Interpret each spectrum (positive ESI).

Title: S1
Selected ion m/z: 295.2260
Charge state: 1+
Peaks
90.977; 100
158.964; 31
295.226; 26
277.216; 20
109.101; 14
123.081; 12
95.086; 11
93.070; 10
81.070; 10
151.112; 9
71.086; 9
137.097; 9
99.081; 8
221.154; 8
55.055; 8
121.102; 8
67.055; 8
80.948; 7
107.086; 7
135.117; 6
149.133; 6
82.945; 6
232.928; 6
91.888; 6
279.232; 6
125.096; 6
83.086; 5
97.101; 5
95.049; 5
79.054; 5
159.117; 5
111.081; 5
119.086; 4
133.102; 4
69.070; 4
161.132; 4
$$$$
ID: Ion C18H31O3+, likely [M+H]+ of C18H30O3; structure open. Some main peaks are unassigned, so the spectrum may be mixed. RT 268 s.

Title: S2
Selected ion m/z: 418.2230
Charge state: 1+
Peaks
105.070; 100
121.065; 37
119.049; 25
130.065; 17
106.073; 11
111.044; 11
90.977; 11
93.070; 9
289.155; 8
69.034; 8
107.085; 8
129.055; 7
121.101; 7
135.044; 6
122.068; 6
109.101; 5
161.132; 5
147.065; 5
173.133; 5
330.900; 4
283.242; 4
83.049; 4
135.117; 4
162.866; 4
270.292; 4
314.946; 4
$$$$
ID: Best ion formula, uncertain: C23H32NO6+. A better scan would help confirm this. RT 268 s.
Peak formulas, by exact mass: 283.242 C21H31+; 173.133 C13H17+; 161.132 C12H17+; 147.065 C6H11O4+; 135.117 C10H15+; 135.044 C8H7O2+; 129.055 C6H9O3+; 121.101 C9H13+; 121.065 C8H9O+; 119.049 C8H7O+; 111.044 C6H7O2+; 109.101 C8H13+; 107.085 C8H11+; 105.070 C8H9+; 93.070 C7H9+; 83.049 C5H7O+; 69.034 C4H5O+

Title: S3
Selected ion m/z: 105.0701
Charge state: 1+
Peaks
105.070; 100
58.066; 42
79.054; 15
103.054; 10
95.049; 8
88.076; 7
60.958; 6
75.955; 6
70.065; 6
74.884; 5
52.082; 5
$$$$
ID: Fragments with one fitting formula: 103.054 C8H7+, 79.054 C6H7+. Formula: undetermined. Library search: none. RT 270 s.

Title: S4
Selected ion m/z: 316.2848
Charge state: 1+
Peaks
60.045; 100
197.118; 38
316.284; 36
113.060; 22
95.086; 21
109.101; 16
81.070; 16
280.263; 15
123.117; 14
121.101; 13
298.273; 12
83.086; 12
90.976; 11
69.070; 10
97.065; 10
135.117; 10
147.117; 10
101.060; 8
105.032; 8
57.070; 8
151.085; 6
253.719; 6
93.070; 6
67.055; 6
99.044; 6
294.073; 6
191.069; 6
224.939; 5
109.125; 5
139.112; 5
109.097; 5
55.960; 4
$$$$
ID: Ion C18H38NO3+, likely [M+H]+ of C18H37NO3; structure open. RT 270 s.
Peak formulas, by exact mass: 316.284 precursor; 298.273 C18H36NO2+ (loss of H2O); 280.263 C18H34NO+ (loss of 2 H2O); 147.117 C11H15+; 139.112 C9H15O+; 135.117 C10H15+; 123.117 C9H15+; 121.101 C9H13+; 113.060 C6H9O2+; 109.101 C8H13+; 101.060 C5H9O2+; 99.044 C5H7O2+; 97.065 C6H9O+; 95.086 C7H11+; 93.070 C7H9+; 83.086 C6H11+; 81.070 C6H9+; 69.070 C5H9+; 67.055 C5H7+; 60.045 C2H6NO+; 57.070 C4H9+

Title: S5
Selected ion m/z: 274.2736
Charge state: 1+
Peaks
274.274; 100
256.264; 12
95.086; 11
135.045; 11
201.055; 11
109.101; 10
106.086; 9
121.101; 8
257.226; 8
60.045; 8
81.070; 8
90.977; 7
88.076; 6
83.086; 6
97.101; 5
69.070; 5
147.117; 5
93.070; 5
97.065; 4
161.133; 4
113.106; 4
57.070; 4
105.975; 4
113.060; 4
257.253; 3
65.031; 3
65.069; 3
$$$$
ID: The ion is C16H36NO2+. A better scan would help confirm this. RT 270 s.
Peak formulas, by exact mass: 274.274 precursor; 256.264 C16H34NO+ (loss of H2O); 121.101 C9H13+; 109.101 C8H13+; 106.086 C4H12NO2+; 97.101 C7H13+; 97.065 C6H9O+; 95.086 C7H11+; 93.070 C7H9+; 88.076 C4H10NO+; 83.086 C6H11+; 81.070 C6H9+; 69.070 C5H9+; 60.045 C2H6NO+; 57.070 C4H9+
Chance of each structure: Palmitic acid, CCCCCCCCCCCCCCCC(=O)O as [M+NH4]+ 30%; Lauryldiethanolamine, CCCCCCCCCCCCN(CCO)CCO as [M+H]+ 7%; Methyl pentadecanoate, CCCCCCCCCCCCCCC(=O)OC as [M+NH4]+ 7%; other 56%

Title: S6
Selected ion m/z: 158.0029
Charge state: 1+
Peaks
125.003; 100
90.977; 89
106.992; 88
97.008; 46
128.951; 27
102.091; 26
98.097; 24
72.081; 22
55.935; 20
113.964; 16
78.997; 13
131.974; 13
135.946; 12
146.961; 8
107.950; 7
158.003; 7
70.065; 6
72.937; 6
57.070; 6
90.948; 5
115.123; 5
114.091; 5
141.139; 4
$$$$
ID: Formula: undetermined. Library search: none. RT 271 s.

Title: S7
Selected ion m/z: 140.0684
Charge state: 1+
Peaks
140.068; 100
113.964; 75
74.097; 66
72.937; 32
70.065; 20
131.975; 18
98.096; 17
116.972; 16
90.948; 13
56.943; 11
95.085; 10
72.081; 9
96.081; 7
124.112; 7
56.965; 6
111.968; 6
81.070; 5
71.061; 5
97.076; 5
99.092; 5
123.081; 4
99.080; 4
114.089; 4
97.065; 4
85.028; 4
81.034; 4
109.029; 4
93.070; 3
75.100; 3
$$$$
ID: Fragments with one fitting formula: 72.081 C4H10N+, 71.061 C3H7N2+, 70.065 C4H8N+. Often a marker: 70.065 (proline immonium); isomers are possible. Formula: undetermined. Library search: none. RT 272 s.

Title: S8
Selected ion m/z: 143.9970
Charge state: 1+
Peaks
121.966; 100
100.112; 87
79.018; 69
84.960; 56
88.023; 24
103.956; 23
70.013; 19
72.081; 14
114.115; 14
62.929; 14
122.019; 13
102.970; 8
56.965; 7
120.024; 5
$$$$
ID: Fragments with one fitting formula: 79.018 C5H3O+. Formula: undetermined. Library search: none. RT 272 s.

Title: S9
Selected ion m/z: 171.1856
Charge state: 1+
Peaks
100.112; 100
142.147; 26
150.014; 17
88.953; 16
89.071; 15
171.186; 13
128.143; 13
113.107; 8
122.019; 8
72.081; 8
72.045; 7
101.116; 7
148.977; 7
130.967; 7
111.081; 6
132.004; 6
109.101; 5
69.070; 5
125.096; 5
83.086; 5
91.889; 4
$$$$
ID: Ion C10H23N2+, likely [M+H]+ of C10H22N2; structure open. RT 272 s.
Peak formulas, by exact mass: 171.186 precursor; 128.143 C8H18N+ (loss of C2H5N); 113.107 C6H13N2+ (loss of C4H10); 100.112 C6H14N+ (loss of C4H9N); 83.086 C6H11+ (loss of C4H12N2); 72.081 C4H10N+ (loss of C6H13N); 69.070 C5H9+

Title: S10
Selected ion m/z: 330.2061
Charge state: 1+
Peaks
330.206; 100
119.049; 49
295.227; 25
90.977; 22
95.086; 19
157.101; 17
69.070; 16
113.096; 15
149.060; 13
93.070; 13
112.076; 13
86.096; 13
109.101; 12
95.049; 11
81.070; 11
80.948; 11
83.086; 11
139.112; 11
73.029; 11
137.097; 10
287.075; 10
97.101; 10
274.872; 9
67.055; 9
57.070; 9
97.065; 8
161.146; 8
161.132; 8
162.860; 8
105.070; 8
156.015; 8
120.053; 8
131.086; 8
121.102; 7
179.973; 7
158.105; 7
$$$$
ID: Ion C20H28NO3+, likely [M+H]+ of C20H27NO3; structure open. RT 273 s.
Peak formulas, by exact mass: 330.206 precursor; 161.132 C12H17+; 157.101 C12H13+; 149.060 C9H9O2+; 139.112 C9H15O+; 137.097 C9H13O+; 131.086 C10H11+; 121.102 C9H13+; 119.049 C8H7O+; 113.096 C7H13O+; 112.076 C6H10NO+; 109.101 C8H13+; 105.070 C8H9+; 97.101 C7H13+; 97.065 C6H9O+; 95.086 C7H11+; 95.049 C6H7O+; 93.070 C7H9+; 86.096 C5H12N+; 83.086 C6H11+; 81.070 C6H9+; 73.029 C3H5O2+; 69.070 C5H9+; 67.055 C5H7+; 57.070 C4H9+
Chance of each structure for C20H27NO3 [M+H]+: Trilostane, CC12CCC3C(CCC45OC4C(O)=C(C#N)CC35C)C1CCC2O 17%; Pipertipine, O=C(CCCCCC=Cc1ccc2c(c1)OCO2)N1CCCCC1 6%; other 77%

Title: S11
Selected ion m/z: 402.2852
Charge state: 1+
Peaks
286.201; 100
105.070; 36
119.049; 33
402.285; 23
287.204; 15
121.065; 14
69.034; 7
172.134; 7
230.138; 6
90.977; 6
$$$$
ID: Best ion formula, uncertain: C21H40NO6+. RT 274 s.
Peak formulas, by exact mass: 402.285 precursor; 286.201 C15H28NO4+; 230.138 C11H20NO4+; 172.134 C9H18NO2+; 121.065 C8H9O+; 119.049 C8H7O+; 105.070 C8H9+; 69.034 C4H5O+
Chance of each structure for C21H39NO6 [M+H]+: butyl 3-[bis(3-butoxy-3-oxopropyl)amino]propanoate, CCCCOC(=O)CCN(CCC(=O)OCCCC)CCC(=O)OCCCC 41%; CC(C)COC(=O)CCN(CCC(=O)OCC(C)C)CCC(=O)OCC(C)C 4%; other 55%

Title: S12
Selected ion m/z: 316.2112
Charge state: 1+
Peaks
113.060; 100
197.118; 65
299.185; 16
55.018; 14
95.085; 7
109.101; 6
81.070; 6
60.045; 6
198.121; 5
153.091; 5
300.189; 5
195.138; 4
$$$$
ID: Ion C16H30NO5+, likely [M+NH4]+ of C16H26O5; structure open. RT 274 s.
Peak formulas, by exact mass: 299.185 C16H27O5+ (loss of NH3); 197.118 C11H17O3+; 195.138 C12H19O2+; 153.091 C9H13O2+; 113.060 C6H9O2+; 109.101 C8H13+; 95.085 C7H11+; 81.070 C6H9+; 55.018 C3H3O+

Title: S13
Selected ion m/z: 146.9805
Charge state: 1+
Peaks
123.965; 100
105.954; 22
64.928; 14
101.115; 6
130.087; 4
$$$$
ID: Likely inorganic or metal-containing ion. RT 276 s.

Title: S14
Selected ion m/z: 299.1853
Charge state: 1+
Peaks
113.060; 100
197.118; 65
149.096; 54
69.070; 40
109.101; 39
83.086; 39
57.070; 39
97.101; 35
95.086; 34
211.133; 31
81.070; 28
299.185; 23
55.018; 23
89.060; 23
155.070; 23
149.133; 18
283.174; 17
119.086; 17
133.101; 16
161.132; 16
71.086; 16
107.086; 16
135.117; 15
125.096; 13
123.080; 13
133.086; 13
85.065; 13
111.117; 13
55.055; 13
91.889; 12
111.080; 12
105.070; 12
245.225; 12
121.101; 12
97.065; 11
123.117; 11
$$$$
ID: Ion C16H27O5+, likely [M+H]+ of C16H26O5; structure open. A better scan would help confirm this. RT 276 s.
Peak formulas, by exact mass: 299.185 precursor; 211.133 C12H19O3+ (loss of C4H8O2); 197.118 C11H17O3+; 161.132 C12H17+; 155.070 C8H11O3+; 149.133 C11H17+; 149.096 C10H13O+; 135.117 C10H15+; 133.101 C10H13+; 133.086 C6H13O3+; 125.096 C8H13O+; 123.117 C9H15+; 123.080 C8H11O+; 121.101 C9H13+; 119.086 C9H11+; 113.060 C6H9O2+; 111.117 C8H15+; 111.080 C7H11O+; 109.101 C8H13+; 107.086 C8H11+; 105.070 C8H9+; 97.101 C7H13+; 97.065 C6H9O+; 95.086 C7H11+; 89.060 C4H9O2+; 85.065 C5H9O+; 83.086 C6H11+; 81.070 C6H9+; 71.086 C5H11+; 69.070 C5H9+; 57.070 C4H9+; 55.055 C4H7+; 55.018 C3H3O+

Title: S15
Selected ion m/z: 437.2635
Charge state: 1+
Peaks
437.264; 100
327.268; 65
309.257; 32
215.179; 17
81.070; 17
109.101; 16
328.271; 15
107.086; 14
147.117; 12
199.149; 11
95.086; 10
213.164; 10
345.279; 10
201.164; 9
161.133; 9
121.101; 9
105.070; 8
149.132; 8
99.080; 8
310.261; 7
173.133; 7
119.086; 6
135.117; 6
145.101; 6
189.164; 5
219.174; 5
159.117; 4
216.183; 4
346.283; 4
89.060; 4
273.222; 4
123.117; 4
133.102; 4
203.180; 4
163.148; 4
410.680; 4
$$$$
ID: Fragments with one fitting formula: 173.133 C13H17+, 163.148 C12H19+, 161.133 C12H17+, 159.117 C12H15+, 149.132 C11H17+, 147.117 C11H15+, 145.101 C11H13+, 135.117 C10H15+, 133.102 C10H13+, 123.117 C9H15+, 121.101 C9H13+, 119.086 C9H11+, 109.101 C8H13+, 107.086 C8H11+, 105.070 C8H9+, 99.080 C6H11O+, 95.086 C7H11+, 89.060 C4H9O2+, 81.070 C6H9+. Candidate ion formulas, none certain: C25H42O2PS+, score 0.10. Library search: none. RT 276 s.

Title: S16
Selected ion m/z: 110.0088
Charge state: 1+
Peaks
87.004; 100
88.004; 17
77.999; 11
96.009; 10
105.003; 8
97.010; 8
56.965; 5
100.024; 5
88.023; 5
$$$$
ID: Likely magnesium adduct ion: MgC3H4NO2+. RT 277 s.

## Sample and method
Organism: Homo sapiens
Instrument: Q Exactive
This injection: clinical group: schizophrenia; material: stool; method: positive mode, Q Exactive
Project: Schizophrenia and aging study
